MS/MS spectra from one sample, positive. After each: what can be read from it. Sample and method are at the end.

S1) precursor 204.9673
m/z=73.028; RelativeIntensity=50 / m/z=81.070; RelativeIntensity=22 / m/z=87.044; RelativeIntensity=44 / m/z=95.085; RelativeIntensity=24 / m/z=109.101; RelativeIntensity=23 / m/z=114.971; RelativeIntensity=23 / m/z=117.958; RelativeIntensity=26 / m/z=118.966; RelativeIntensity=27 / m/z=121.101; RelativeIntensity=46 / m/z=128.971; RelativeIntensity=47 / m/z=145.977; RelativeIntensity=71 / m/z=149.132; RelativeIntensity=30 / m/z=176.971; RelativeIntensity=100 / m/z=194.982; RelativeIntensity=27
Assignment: Neutral losses: CO to 176.971. Eluted at 3.1 min.

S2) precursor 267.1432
m/z=57.070; RelativeIntensity=8; ann=C4H9+ / m/z=59.049; RelativeIntensity=16; ann=C3H7O+ / m/z=73.028; RelativeIntensity=100; ann=C3H5O2+ / m/z=87.044; RelativeIntensity=13; ann=C4H7O2+ / m/z=89.059; RelativeIntensity=48; ann=C4H9O2+ / m/z=98.984; RelativeIntensity=18 / m/z=101.059; RelativeIntensity=7; ann=C5H9O2+ / m/z=133.086; RelativeIntensity=22 / m/z=135.981; RelativeIntensity=14 / m/z=147.981; RelativeIntensity=27 / m/z=189.127; RelativeIntensity=7 / m/z=195.122; RelativeIntensity=15; ann=C8H19O5+ (loss of C3H4O2) / m/z=231.137; RelativeIntensity=9 / m/z=249.148; RelativeIntensity=11
Assignment: Ion C11H23O7+, likely [M+H]+ of C11H22O7; structure open. Eluted at 3.1 min.

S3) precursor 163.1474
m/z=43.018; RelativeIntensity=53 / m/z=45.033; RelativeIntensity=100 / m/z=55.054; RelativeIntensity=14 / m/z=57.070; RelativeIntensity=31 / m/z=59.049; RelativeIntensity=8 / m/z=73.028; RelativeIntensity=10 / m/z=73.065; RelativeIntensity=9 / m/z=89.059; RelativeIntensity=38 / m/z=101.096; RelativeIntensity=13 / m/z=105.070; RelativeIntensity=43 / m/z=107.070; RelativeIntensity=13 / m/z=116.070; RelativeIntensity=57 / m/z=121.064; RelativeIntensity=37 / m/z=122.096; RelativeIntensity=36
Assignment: Best ion formula, uncertain: C12H19+. Possibly formed in the source. Some main peaks are unassigned, so the spectrum may be mixed. Eluted at 3.0 min.

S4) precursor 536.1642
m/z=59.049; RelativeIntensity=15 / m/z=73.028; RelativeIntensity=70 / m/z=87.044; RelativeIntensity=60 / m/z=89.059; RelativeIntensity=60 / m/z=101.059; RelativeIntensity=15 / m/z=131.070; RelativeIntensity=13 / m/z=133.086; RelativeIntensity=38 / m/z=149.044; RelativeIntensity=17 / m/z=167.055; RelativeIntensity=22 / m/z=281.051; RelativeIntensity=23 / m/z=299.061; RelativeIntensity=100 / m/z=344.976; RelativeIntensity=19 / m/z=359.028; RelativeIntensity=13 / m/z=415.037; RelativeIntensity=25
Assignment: By mass alone: 149.044 C5H9O5+, 131.070 C6H11O3+, 101.059 C5H9O2+, 89.059 C4H9O2+, 87.044 C4H7O2+, 73.028 C3H5O2+, 59.049 C3H7O+. Possible markers: 89.059 (polyethylene glycol unit). Eluted at 3.0 min.

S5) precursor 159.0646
m/z=43.018; RelativeIntensity=100; ann=C2H3O+ / m/z=57.033; RelativeIntensity=23; ann=C3H5O+ / m/z=57.070; RelativeIntensity=28; ann=C4H9+ / m/z=71.049; RelativeIntensity=18; ann=C4H7O+ (loss of C3H4O3) / m/z=95.085; RelativeIntensity=21 / m/z=99.080; RelativeIntensity=22 / m/z=102.091; RelativeIntensity=26 / m/z=113.096; RelativeIntensity=22 / m/z=114.055; RelativeIntensity=26 / m/z=117.070; RelativeIntensity=17 / m/z=131.085; RelativeIntensity=18 / m/z=141.091; RelativeIntensity=46 / m/z=145.064; RelativeIntensity=18 / m/z=159.066; RelativeIntensity=37; ann=precursor
Assignment: Ion C7H11O4+, likely [M+H]+ of C7H10O4; structure open. Eluted at 3.0 min.

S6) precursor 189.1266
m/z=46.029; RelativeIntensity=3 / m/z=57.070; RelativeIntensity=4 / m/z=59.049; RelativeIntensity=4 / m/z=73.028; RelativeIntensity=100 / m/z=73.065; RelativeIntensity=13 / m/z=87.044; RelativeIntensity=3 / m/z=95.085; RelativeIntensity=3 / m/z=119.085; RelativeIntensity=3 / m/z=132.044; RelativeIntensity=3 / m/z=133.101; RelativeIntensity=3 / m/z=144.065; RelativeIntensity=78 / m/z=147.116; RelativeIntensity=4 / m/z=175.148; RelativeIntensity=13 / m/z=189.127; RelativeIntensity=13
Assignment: Best ion formula, uncertain: C13H17O+. The call may need more than this one scan. Some main peaks are unassigned, so the spectrum may be mixed. Eluted at 3.0 min.

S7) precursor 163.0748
m/z=43.018; RelativeIntensity=50; ann=C2H3O+ / m/z=45.033; RelativeIntensity=94; ann=C2H5O+ / m/z=55.054; RelativeIntensity=15; ann=C4H7+ / m/z=57.070; RelativeIntensity=29 / m/z=59.049; RelativeIntensity=10; ann=C3H7O+ / m/z=73.028; RelativeIntensity=14; ann=C3H5O2+ (loss of C7H6) / m/z=89.059; RelativeIntensity=36 / m/z=101.096; RelativeIntensity=12 / m/z=105.069; RelativeIntensity=34; ann=C8H9+ (loss of C2H2O2) / m/z=107.070; RelativeIntensity=14 / m/z=116.070; RelativeIntensity=100 / m/z=121.064; RelativeIntensity=33; ann=C8H9O+ (loss of C2H2O) / m/z=122.096; RelativeIntensity=29 / m/z=163.075; RelativeIntensity=27; ann=precursor
Assignment: Ion C10H11O2+, likely [M+H]+ of C10H10O2; structure open. Eluted at 3.0 min.

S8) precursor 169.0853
m/z=43.018; RelativeIntensity=37; ann=C2H3O+ / m/z=57.033; RelativeIntensity=13; ann=C3H5O+ / m/z=69.070; RelativeIntensity=12; ann=C5H9+ / m/z=71.049; RelativeIntensity=20; ann=C4H7O+ (loss of C5H6O2) / m/z=81.070; RelativeIntensity=29; ann=C6H9+ (loss of C3H4O3) / m/z=93.070; RelativeIntensity=16; ann=C7H9+ (loss of C2H4O3) / m/z=95.085; RelativeIntensity=26; ann=C7H11+ (loss of C2H2O3) / m/z=107.085; RelativeIntensity=80; ann=C8H11+ (loss of CH2O3) / m/z=109.064; RelativeIntensity=23; ann=C7H9O+ (loss of C2H4O2) / m/z=109.101; RelativeIntensity=37 / m/z=123.080; RelativeIntensity=17; ann=C8H11O+ (loss of CH2O2) / m/z=123.116; RelativeIntensity=100 / m/z=151.111; RelativeIntensity=48 / m/z=169.085; RelativeIntensity=28; ann=precursor
Assignment: Ion C9H13O3+, likely [M+H]+ of C9H12O3; structure open. Eluted at 3.0 min.

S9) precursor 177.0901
m/z=43.018; RelativeIntensity=50; ann=C2H3O+ / m/z=59.049; RelativeIntensity=100; ann=C3H7O+ / m/z=73.028; RelativeIntensity=30; ann=C3H5O2+ / m/z=95.085; RelativeIntensity=32; ann=C7H11+ (loss of C4H2O2) / m/z=101.059; RelativeIntensity=39; ann=C5H9O2+ (loss of C6H4) / m/z=107.085; RelativeIntensity=44; ann=C8H11+ (loss of C3H2O2) / m/z=116.070; RelativeIntensity=48 / m/z=121.101; RelativeIntensity=62; ann=C9H13+ (loss of C2O2) / m/z=130.086; RelativeIntensity=59 / m/z=133.101; RelativeIntensity=30 / m/z=149.023; RelativeIntensity=89 / m/z=159.080; RelativeIntensity=38; ann=C11H11O+ (loss of H2O) / m/z=159.116; RelativeIntensity=76 / m/z=177.090; RelativeIntensity=77; ann=precursor
Assignment: Ion C11H13O2+, likely [M+H]+ of C11H12O2; structure open. Eluted at 3.0 min.

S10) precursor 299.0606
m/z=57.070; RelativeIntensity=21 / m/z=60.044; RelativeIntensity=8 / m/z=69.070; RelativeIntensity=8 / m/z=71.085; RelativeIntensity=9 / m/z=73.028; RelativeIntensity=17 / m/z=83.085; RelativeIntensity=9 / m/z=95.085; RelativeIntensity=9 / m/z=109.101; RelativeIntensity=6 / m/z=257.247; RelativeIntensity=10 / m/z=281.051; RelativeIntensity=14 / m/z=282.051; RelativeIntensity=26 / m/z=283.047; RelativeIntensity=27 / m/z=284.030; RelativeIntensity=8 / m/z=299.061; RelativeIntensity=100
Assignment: Neutral losses: H2O to 281.051. By mass alone: 95.085 C7H11+, 83.085 C6H11+, 73.028 C3H5O2+, 71.085 C5H11+, 69.070 C5H9+, 60.044 C2H6NO+, 57.070 C4H9+. Eluted at 3.0 min.

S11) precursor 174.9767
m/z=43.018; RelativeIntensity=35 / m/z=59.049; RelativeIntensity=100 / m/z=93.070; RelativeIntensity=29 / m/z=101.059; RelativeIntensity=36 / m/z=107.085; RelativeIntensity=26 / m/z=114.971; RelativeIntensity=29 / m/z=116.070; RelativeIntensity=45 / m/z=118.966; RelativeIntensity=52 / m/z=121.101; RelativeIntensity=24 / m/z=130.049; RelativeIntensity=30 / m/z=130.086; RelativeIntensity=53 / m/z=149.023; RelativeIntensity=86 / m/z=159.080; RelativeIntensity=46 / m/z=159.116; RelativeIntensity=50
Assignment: Not annotated. Eluted at 3.1 min.

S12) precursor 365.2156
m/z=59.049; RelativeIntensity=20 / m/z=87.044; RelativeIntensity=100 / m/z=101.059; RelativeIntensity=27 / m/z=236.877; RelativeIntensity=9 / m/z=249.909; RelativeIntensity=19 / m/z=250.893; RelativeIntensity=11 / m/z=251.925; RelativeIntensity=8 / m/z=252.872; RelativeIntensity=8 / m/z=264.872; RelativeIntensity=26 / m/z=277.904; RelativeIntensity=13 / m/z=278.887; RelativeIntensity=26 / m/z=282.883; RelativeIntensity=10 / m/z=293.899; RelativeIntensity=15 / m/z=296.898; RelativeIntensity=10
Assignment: By mass alone: 101.059 C5H9O2+, 87.044 C4H7O2+, 59.049 C3H7O+. Eluted at 3.1 min.

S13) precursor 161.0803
m/z=43.018; RelativeIntensity=72; ann=C2H3O+ / m/z=70.065; RelativeIntensity=4 / m/z=73.028; RelativeIntensity=15; ann=C3H5O2+ (loss of C4H8O2) / m/z=87.044; RelativeIntensity=9; ann=C4H7O2+ (loss of C3H6O2) / m/z=88.075; RelativeIntensity=9 / m/z=101.059; RelativeIntensity=34; ann=C5H9O2+ (loss of C2H4O2) / m/z=105.070; RelativeIntensity=7 / m/z=114.055; RelativeIntensity=4 / m/z=116.070; RelativeIntensity=100 / m/z=119.085; RelativeIntensity=10 / m/z=129.054; RelativeIntensity=40; ann=C6H9O3+ (loss of CH4O) / m/z=133.064; RelativeIntensity=7 / m/z=133.101; RelativeIntensity=6 / m/z=144.065; RelativeIntensity=6
Assignment: Ion C7H13O4+, likely [M+H]+ of C7H12O4; structure open. Eluted at 3.0 min.

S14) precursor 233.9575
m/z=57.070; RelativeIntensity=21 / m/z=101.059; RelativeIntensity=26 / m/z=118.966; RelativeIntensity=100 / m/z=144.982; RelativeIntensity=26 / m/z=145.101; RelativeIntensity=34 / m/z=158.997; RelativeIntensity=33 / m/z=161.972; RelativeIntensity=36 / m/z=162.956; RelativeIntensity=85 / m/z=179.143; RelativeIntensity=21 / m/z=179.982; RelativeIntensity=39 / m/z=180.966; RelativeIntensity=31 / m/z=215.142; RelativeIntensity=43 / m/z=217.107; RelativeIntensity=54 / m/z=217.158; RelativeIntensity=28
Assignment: No confident match or formula. Eluted at 3.1 min.

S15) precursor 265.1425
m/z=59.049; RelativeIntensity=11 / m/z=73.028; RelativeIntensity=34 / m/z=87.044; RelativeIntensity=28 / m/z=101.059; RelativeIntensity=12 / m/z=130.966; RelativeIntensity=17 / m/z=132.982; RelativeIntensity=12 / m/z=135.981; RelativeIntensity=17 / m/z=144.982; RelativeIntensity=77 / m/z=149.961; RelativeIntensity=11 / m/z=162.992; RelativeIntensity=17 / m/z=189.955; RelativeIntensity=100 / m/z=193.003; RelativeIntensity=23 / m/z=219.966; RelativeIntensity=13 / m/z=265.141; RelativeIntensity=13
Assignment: Best ion formula, uncertain: C15H21O4+. Some main peaks are unassigned, so the spectrum may be mixed. Eluted at 3.0 min.

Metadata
Organism: Archangium primigenium
Acquired on: Orbitrap Fusion
Method: Orbitrap Fusion
Project: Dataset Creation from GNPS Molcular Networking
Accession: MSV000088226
